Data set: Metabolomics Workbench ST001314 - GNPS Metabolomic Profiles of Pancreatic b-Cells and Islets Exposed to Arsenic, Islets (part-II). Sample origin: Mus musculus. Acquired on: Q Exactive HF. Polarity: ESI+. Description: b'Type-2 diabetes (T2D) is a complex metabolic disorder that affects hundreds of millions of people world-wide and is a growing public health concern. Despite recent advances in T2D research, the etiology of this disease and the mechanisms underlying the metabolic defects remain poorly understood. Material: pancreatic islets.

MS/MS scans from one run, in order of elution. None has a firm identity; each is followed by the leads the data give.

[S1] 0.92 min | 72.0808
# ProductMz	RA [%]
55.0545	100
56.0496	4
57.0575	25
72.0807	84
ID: Ion formula C4H10N+; adduct and structure open.
Fragment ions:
- 72.0807 = precursor
- 56.0496 = C3H6N+
- 55.0545 = C4H7+

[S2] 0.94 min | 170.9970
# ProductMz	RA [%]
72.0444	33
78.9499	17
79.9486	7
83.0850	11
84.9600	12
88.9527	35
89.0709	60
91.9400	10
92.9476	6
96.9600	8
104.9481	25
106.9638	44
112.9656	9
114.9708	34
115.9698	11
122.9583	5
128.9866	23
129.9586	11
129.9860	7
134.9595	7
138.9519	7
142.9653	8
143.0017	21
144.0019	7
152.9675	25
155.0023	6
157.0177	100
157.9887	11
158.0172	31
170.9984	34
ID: Likely inorganic or metal-containing ion.

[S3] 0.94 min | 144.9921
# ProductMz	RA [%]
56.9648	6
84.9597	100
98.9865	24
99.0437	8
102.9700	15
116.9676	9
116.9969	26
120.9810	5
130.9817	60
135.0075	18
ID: Likely inorganic or metal-containing ion.

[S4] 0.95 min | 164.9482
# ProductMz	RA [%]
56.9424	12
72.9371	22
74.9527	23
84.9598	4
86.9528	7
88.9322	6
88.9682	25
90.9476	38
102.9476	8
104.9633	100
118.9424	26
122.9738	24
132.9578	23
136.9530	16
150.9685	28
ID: Reads as iron adduct ion (FeC2H5O5+).

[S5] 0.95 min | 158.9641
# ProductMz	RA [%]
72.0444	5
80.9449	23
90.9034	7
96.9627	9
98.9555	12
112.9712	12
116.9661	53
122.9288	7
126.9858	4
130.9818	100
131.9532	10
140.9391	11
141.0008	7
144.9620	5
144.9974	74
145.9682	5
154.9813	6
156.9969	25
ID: Likely inorganic or metal-containing ion.

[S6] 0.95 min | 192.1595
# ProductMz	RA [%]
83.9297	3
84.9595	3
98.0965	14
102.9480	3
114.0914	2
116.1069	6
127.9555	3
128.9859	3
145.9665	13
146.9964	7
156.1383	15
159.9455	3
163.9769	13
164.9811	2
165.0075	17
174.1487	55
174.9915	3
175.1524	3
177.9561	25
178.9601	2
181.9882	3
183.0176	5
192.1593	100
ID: [M+H]+ of C9H21NO3; a weak lead is Triisopropanolamine, CC(O)CN(CC(C)O)CC(C)O or something close to it.
Possible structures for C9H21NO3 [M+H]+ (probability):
- 0.48 Triisopropanolamine, CC(O)CN(CC(C)O)CC(C)O
- 0.04 1-[2-hydroxypropan-2-yl(1-hydroxypropyl)amino]propan-1-ol, CCC(O)N(C(O)CC)C(C)(C)O
- 0.48 something else
Fragment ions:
- 192.1593 = precursor
- 174.1487 = C9H20NO2+
- 156.1383 = C9H18NO+
- 116.1069 = C6H14NO+
- 114.0914 = C6H12NO+
- 98.0965 = C6H12N+

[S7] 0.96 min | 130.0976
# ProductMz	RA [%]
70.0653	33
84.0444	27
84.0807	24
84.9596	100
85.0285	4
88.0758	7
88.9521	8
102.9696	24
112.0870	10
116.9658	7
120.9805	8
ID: Ion formula probably C5H12N3O+.

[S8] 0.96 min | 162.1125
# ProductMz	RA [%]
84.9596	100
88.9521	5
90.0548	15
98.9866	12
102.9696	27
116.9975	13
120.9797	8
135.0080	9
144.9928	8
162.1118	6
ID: Ion formula probably C7H16NO3+. This spectrum alone may not be enough to confirm it. Much of the strong signal is not assigned to this ion.

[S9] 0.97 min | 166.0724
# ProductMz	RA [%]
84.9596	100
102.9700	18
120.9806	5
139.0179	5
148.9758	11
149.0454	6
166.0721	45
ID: Ion formula probably C6H8N5O+. This spectrum alone may not be enough to confirm it. Much of the strong signal is not assigned to this ion.

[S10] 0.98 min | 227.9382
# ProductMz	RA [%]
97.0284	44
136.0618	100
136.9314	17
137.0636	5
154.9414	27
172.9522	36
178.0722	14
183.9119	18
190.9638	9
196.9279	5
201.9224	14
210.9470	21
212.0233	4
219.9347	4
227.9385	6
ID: Likely inorganic or metal-containing ion.

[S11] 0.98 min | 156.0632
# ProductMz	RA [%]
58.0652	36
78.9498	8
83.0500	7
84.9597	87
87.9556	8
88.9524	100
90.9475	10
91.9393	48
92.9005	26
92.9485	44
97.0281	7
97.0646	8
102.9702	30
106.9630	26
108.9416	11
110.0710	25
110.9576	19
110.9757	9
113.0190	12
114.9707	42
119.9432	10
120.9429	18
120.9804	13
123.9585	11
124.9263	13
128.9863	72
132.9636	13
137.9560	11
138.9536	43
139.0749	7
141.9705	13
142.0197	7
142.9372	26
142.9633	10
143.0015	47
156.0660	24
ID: Likely inorganic or metal-containing ion.

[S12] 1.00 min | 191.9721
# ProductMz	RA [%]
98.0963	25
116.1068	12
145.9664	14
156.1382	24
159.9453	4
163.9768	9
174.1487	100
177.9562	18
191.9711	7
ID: Likely inorganic or metal-containing ion. A better scan would help confirm this.

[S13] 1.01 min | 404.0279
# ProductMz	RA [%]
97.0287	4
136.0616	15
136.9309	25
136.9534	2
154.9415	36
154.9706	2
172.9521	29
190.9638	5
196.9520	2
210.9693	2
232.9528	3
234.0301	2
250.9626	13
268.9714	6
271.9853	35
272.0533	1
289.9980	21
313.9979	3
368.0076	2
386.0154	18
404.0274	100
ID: Likely inorganic or metal-containing ion.

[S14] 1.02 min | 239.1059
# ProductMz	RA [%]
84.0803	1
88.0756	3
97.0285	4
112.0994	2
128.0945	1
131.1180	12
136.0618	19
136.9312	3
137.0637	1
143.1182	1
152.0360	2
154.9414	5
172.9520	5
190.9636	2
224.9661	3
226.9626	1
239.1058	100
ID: Ion formula C8H19N2O4S+; adduct and structure open.

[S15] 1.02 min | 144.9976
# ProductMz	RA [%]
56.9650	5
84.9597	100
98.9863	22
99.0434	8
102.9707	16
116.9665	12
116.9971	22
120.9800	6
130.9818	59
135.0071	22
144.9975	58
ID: Likely inorganic or metal-containing ion.

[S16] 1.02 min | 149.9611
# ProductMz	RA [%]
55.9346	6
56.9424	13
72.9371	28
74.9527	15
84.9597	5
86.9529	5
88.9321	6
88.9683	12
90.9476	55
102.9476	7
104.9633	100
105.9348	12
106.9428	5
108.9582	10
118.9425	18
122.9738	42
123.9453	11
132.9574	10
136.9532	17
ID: Likely inorganic or metal-containing ion.
